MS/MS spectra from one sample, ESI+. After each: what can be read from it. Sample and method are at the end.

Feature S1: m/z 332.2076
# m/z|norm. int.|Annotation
74.0965|310|
81.0700|87|C6H9+
83.0492|239|C5H7O+
85.0651|81|C5H9O+
86.0966|138|
95.0494|106|C6H7O+
97.0651|148|C6H9O+
101.0601|166|C5H9O2+
107.0859|84|C8H11+
109.0649|134|C7H9O+
109.1014|72|C8H13+
111.0443|120|C6H7O2+
113.0599|252|C6H9O2+
121.1013|95|C9H13+
123.0803|101|C8H11O+
125.0598|93|C7H9O2+
127.0754|218|C7H11O2+
131.0855|147|C10H11+
137.0960|237|C9H13O+
139.1117|80|C9H15O+
149.0962|404|C10H13O+
165.0909|192|C10H13O2+
167.1066|317|C10H15O2+
169.0858|284|C9H13O3+
173.1285|225|
183.1016|157|C10H15O3+
185.1171|277|C10H17O3+
201.1249|80|
205.1228|71|C13H17O2+
251.1276|146|C14H19O4+ loss of C2H11NO2
269.1386|125|C14H21O5+ loss of C2H9NO
279.1229|101|
279.1595|70|C16H23O4+ loss of 2 H2O + NH3
287.1489|144|C14H23O6+ loss of C2H7N
297.1336|168|
332.2075|1000|C16H30NO6+ (precursor)
-> The ion is C16H30NO6+. A better scan would help confirm this. Estimated probability 0.95. Retention 199 s.

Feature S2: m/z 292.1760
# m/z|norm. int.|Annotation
93.0701|291|C7H9+
95.0858|206|C7H11+
97.0650|307|C6H9O+
99.0442|134|C5H7O2+
101.0601|417|C5H9O2+
103.0393|174|C4H7O3+
107.0858|106|C8H11+
109.0650|287|C7H9O+
109.1013|96|C8H13+
111.0441|189|C6H7O2+
111.0807|508|C7H11O+
113.0599|864|C6H9O2+
115.0755|190|C6H11O2+
117.0547|240|C5H9O3+
123.0805|186|C8H11O+
127.0754|228|C7H11O2+
129.0546|162|C6H9O3+
131.0702|256|C6H11O3+
133.1011|108|C10H13+
139.1117|110|C9H15O+
143.0706|119|C7H11O3+
151.1117|303|C10H15O+
153.0909|300|C9H13O2+
169.0857|525|
171.1013|187|C9H15O3+
175.1116|238|C12H15O+
185.1179|124|C10H17O3+
193.1222|701|C12H17O2+ loss of CH9NO4
197.1168|95|C11H17O3+ loss of C2H9NO3
203.1060|109|C13H15O2+ loss of H11NO4
211.1328|803|C12H19O3+ loss of CH7NO3
221.1172|275|C13H17O3+ loss of H9NO3
229.1435|220|C12H21O4+ loss of CH5NO2
239.1279|1000|C13H19O4+ loss of 2 H2O + NH3
257.1027|153|
257.1386|751|C13H21O5+ loss of H2O + NH3
-> Likely formula C13H22O6 ([M+NH4]+, ion C13H26NO6+). Estimated probability 0.86. Retention 192 s.

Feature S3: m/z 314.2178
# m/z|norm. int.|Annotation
59.0493|661|C3H7O+
86.0965|43|
89.0599|746|C4H9O2+
103.0757|1000|C5H11O2+ from *CCOCCOC
133.0859|434|C6H13O3+
147.1016|308|C7H15O3+ from *CCOCCOCCOC
177.1121|136|
297.1910|586|C13H29O7+ loss of NH3
-> Likely hexaethylene glycol monomethyl ether, COCCOCCOCCOCCOCCOCCO (C13H28O7, [M+NH4]+). Estimated probability 0.78. Retention 198 s.
Candidates for C13H28O7 [M+NH4]+, with the chance of each: hexaethylene glycol monomethyl ether, COCCOCCOCCOCCOCCOCCO 78%; other 22%

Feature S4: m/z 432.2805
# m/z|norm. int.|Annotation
87.0442|53|C4H7O2+
89.0598|1000|C4H9O2+ from *CCOCCO
133.0857|621|C6H13O3+ from *CCOCCOCCO
177.1118|189|C8H17O4+ from *CCOCCOCCOCCO
415.2528|224|C18H39O10+ loss of NH3
-> Likely Nonaethylene glycol, OCCOCCOCCOCCOCCOCCOCCOCCOCCO (C18H38O10, [M+NH4]+). Estimated probability 0.88. Retention 196 s.
Candidates for C18H38O10 [M+NH4]+, with the chance of each: Nonaethylene glycol, OCCOCCOCCOCCOCCOCCOCCOCCOCCO 88%; other 12%

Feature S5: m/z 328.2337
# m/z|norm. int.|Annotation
59.0493|55|C3H7O+
70.0652|545|
86.0966|49|
87.0443|155|C4H7O2+
89.0599|340|C4H9O2+
99.0808|76|C6H11O+
103.0393|44|C4H7O3+
103.0755|51|C5H11O2+
112.1124|48|
119.0858|78|C9H11+
128.1071|100|
130.1590|47|
131.0703|46|C6H11O3+
133.0859|128|C6H13O3+
173.0920|1000|
175.0964|46|
177.1122|67|C8H17O4+
195.1223|52|C8H19O5+
211.1800|47|
311.2061|207|C14H31O7+ loss of NH3
-> The ion is C14H34NO7+. A better scan would help confirm this. Estimated probability 0.96. Retention 202 s.

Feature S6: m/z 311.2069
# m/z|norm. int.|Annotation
59.0493|116|C3H7O+
69.0699|80|C5H9+
71.0492|69|C4H7O+
81.0700|115|C6H9+
87.0442|73|C4H7O2+
89.0599|1000|C4H9O2+
93.0701|133|C7H9+
95.0496|53|C6H7O+
95.0859|63|C7H11+
97.0651|57|C6H9O+
99.0443|169|C5H7O2+
99.0808|411|C6H11O+
107.0705|56|C4H11O3+
107.0858|61|C8H11+
109.0652|66|C7H9O+
112.0395|60|
119.0856|55|C9H11+
123.0806|107|C8H11O+
125.0962|256|C8H13O+
127.0755|67|C7H11O2+
133.0858|326|C6H13O3+
133.1008|76|C10H13+
135.0805|51|C9H11O+
139.0754|78|C8H11O2+
140.0704|151|
177.1121|147|C8H17O4+
189.1269|60|
195.1225|181|C8H19O5+
204.1018|108|
208.0969|111|
232.0970|329|
233.0803|150|
249.1246|96|
250.1076|223|
275.1996|59|
311.2100|227|C14H31O7+ (precursor)
-> Best ion formula, uncertain: C14H31O7+. Estimated probability 0.57. Retention 203 s.
Candidates for C14H30O7 [M+H]+, with the chance of each: COCCOCCOCCOCCOCCOCCOC 15%; 8-[2-[2-(2-hydroxyethoxy)ethoxy]ethoxy]octane-1,6,7-triol, OCCCCCC(O)C(O)COCCOCCOCCO 10%; CCC(CO)(CO)COCCOCCOCCOCCO 7%; OCCOCCOCCCOCCCOCCOCCO 5%; CC(COCCOCCO)OC(C)COCCOCCO 5%; other 58%

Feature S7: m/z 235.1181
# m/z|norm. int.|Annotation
55.0545|81|C4H7+
83.0492|90|C5H7O+
89.0599|111|C4H9O2+
101.0601|346|C5H9O2+
107.0706|70|C4H11O3+
111.0443|540|C6H7O2+
129.0546|250|C6H9O3+
147.0652|96|C6H11O4+ loss of C4H8O2
155.0703|406|C8H11O3+ loss of C2H8O3
173.0808|1000|C8H13O4+ loss of C2H6O2
199.0962|66|C10H15O4+ loss of 2 H2O
217.1072|590|C10H17O5+ loss of H2O
-> [M+H]+ of C10H18O6; best candidate, uncertain: 6-[2-(2-hydroxyethoxy)ethoxy]-6-oxohexanoic acid, O=C(O)CCCCC(=O)OCCOCCO. Likely class: Hydroxy acids and derivatives. Estimated probability 0.53. Retention 194 s.
Candidates for C10H18O6 [M+H]+, with the chance of each: 6-[2-(2-hydroxyethoxy)ethoxy]-6-oxohexanoic acid, O=C(O)CCCCC(=O)OCCOCCO 53%; bis(2-hydroxyethyl) hexanedioate, O=C(CCCCC(=O)OCCO)OCCO 18%; other 29%

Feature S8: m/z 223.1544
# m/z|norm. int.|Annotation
73.0648|905|C4H9O+ from *CCOCC
89.0599|1000|C4H9O2+
117.0912|803|C6H13O2+ from *CCOCCOCC
133.0859|315|C6H13O3+ loss of C4H10O2
163.1117|44|
179.1274|41|C8H19O4+ loss of C2H4O
205.1230|43|
223.1544|178|C10H23O5+ (precursor)
-> Likely 3,6,9,12-Tetraoxatetradecan-1-ol, CCOCCOCCOCCOCCO (C10H22O5, [M+H]+). Estimated probability 0.79. Retention 199 s.
Candidates for C10H22O5 [M+H]+, with the chance of each: 3,6,9,12-Tetraoxatetradecan-1-ol, CCOCCOCCOCCOCCO 79%; other 21%

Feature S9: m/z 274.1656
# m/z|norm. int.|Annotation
95.0859|64|C7H11+
97.0651|154|C6H9O+
101.0601|1000|C5H9O2+
103.0392|46|C4H7O3+
107.0857|41|C8H11+
109.0650|123|C7H9O+
109.1014|42|C8H13+
111.0443|106|C6H7O2+
111.0806|86|C7H11O+
123.0807|49|C8H11O+
133.1011|70|C10H13+
135.0804|113|C9H11O+
137.0960|60|C9H13O+
139.0750|52|C8H11O2+
151.0754|215|
153.0546|226|
161.0961|51|C11H13O+
163.0753|49|C10H11O2+
165.0909|111|C10H13O2+
169.0861|67|C9H13O3+
175.1119|55|C12H15O+ loss of CH9NO4
179.1066|87|C11H15O2+ loss of C2H9NO3
181.0858|568|C10H13O3+ loss of C3H11NO2
193.0856|104|C11H13O3+ loss of C2H11NO2
193.1222|47|C12H17O2+ loss of CH7NO3
199.0962|775|C10H15O4+ loss of C3H9NO
203.0701|145|
211.0964|432|C11H15O4+ loss of C2H9NO
221.0814|102|
221.1160|48|
239.0914|188|
239.1279|45|C13H19O4+ loss of H2O + NH3
257.1018|371|
257.1358|60|
-> Best ion formula, uncertain: C13H24NO5+. Estimated probability 0.62. Retention 195 s.

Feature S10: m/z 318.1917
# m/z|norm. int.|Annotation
74.0965|228|
86.0967|125|
97.0651|250|C6H9O+
99.0443|111|C5H7O2+
101.0601|207|C5H9O2+
109.0651|155|C7H9O+
111.0443|149|C6H7O2+
111.0808|130|C7H11O+
115.0756|172|C6H11O2+
123.0808|172|C8H11O+
127.0753|153|C7H11O2+
128.0705|106|
137.0960|103|C9H13O+
139.0753|323|C8H11O2+
141.0910|121|C8H13O2+
155.0704|114|C8H11O3+
169.0859|275|C9H13O3+
177.0912|121|
179.1065|103|
183.1022|107|C10H15O3+
185.1174|102|C10H17O3+
188.0701|100|
195.1013|233|
219.1019|135|C13H15O3+ loss of C2H13NO3
225.1118|141|C12H17O4+ loss of C3H11NO2
237.1126|208|C13H17O4+ loss of C2H11NO2
243.1231|122|C12H19O5+ loss of C3H9NO
247.0968|135|
247.1337|115|C15H19O3+ loss of H9NO3
255.1232|278|C13H19O5+ loss of C2H9NO
265.1068|224|
265.1428|294|C15H21O4+ loss of 2 H2O + NH3
283.1168|351|
283.1533|296|C15H23O5+ loss of H2O + NH3
301.1272|263|
318.1903|1000|C15H28NO6+ (precursor)
-> The ion is C15H28NO6+. Estimated probability 0.99. Retention 210 s.

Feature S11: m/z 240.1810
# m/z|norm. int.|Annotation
73.0648|640|C4H9O+ from *CCOCC
89.0598|788|C4H9O2+
117.0911|850|C6H13O2+ from *CCOCCOCC
133.0859|397|
161.1172|73|C8H17O3+ from *CCOCCOCCOCC
177.1120|81|C8H17O4+ loss of C2H9NO
179.1276|45|C8H19O4+ loss of C2H7NO
222.1127|49|
223.1541|1000|C10H23O5+ loss of NH3
-> Likely 3,6,9,12-Tetraoxatetradecan-1-ol, CCOCCOCCOCCOCCO (C10H22O5, [M+NH4]+). Estimated probability 0.75. Retention 199 s.
Candidates for C10H22O5 [M+NH4]+, with the chance of each: 3,6,9,12-Tetraoxatetradecan-1-ol, CCOCCOCCOCCOCCO 75%; other 25%

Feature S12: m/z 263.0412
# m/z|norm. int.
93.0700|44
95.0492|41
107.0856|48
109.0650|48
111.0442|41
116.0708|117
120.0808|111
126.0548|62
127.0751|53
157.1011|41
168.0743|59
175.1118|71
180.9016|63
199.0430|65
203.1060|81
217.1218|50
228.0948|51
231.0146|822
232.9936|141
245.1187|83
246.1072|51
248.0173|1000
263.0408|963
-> Precursor loses CH4O to 231.0146. Small ions: 126.0548 C6H8NO2+, 116.0708 C5H10NO2+. No formula scored well. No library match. Retention 212 s.

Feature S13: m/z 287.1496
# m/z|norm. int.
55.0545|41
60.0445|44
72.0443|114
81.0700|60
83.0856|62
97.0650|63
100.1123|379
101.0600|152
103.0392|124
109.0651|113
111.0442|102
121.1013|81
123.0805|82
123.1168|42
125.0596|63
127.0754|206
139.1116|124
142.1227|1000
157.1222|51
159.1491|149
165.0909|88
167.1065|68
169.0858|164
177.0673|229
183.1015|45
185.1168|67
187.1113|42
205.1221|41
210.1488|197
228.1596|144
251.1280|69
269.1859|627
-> The ion is C14H23O6+. A better scan would help confirm this. Much of the strong signal is not assigned to this ion. Retention 200 s.

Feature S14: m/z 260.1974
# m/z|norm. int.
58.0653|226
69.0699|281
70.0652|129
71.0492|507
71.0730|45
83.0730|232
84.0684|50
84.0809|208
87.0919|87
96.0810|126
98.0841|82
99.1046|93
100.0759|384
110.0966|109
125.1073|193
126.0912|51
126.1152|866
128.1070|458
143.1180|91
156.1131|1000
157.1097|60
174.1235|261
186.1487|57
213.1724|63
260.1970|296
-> Candidate ion formulas, none certain: C12H26N3O3+ 0.52. If right, neutral C12H25N3O3, [M+H]+. Assuming C12H26N3O3+: assigned ions: 186.1487 C10H20NO2+, 174.1235 C7H16N3O2+, 156.1131 C7H14N3O+, 143.1180 C7H15N2O+, 128.1070 C7H14NO+, 126.0912 C7H12NO+, 125.1073 C7H13N2+, 110.0966 C7H12N+, 100.0759 C5H10NO+, 96.0810 C6H10N+, 87.0919 C4H11N2+, 84.0809 C5H10N+, 71.0492 C4H7O+, 70.0652 C4H8N+, 69.0699 C5H9+, 58.0653 C3H8N+. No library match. Retention 194 s.

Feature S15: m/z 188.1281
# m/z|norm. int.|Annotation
83.0856|91|C6H11+
97.1015|193|C7H13+ loss of C2H5NO3
107.0858|224|C8H11+ loss of CH7NO3
124.1122|83|C8H14N+ loss of CH2O2 + H2O
125.0961|292|C8H13O+ loss of CH5NO2
135.0804|195|C9H11O+ loss of 2 H2O + NH3
142.1227|197|C8H16NO+ loss of CH2O2
152.1070|83|C9H14NO+ loss of 2 H2O
153.0910|222|C9H13O2+ loss of H2O + NH3
170.1174|1000|C9H16NO2+ loss of H2O
171.1014|45|C9H15O3+ loss of NH3
-> [M+H]+ of C9H17NO3; best candidate, uncertain: 9-amino-9-oxononanoic acid, NC(=O)CCCCCCCC(=O)O. Likely class: Fatty Acyls. Estimated probability 0.53. Retention 210 s.
Candidates for C9H17NO3 [M+H]+, with the chance of each: 9-amino-9-oxononanoic acid, NC(=O)CCCCCCCC(=O)O 53%; 8-amino-7-oxononanoic acid, CC(N)C(=O)CCCCCC(=O)O 7%; 8-amino-2-methyl-8-oxooctanoic acid, CC(CCCCCC(N)=O)C(=O)O 5%; other 35%

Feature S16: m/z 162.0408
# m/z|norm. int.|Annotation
84.9598|19|
88.0217|200|C3H6NS+ loss of C3H6S
98.0967|20|C6H12N+ loss of S2
116.1072|16|
121.0648|15|
134.0600|14|
134.1049|11|
134.1174|10|
144.1019|20|
162.0406|1000|C6H12NS2+ (precursor)
-> Best ion formula, uncertain: C6H12NS2+. Estimated probability 0.80. Retention 196 s.
Candidates for C6H11NS2 [M+H]+, with the chance of each: prop-2-enyl N,N-dimethylcarbamodithioate, C=CCSC(=S)N(C)C 10%; other 90%

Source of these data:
Study organism: Cyanobacteria
Mass spectrometer: Q Exactive
Study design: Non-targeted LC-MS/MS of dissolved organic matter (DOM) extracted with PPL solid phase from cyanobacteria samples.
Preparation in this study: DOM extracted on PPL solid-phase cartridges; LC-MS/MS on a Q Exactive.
Extract: PPL solid phase extraction
Material: dissolved organic matter PPL extract
Project: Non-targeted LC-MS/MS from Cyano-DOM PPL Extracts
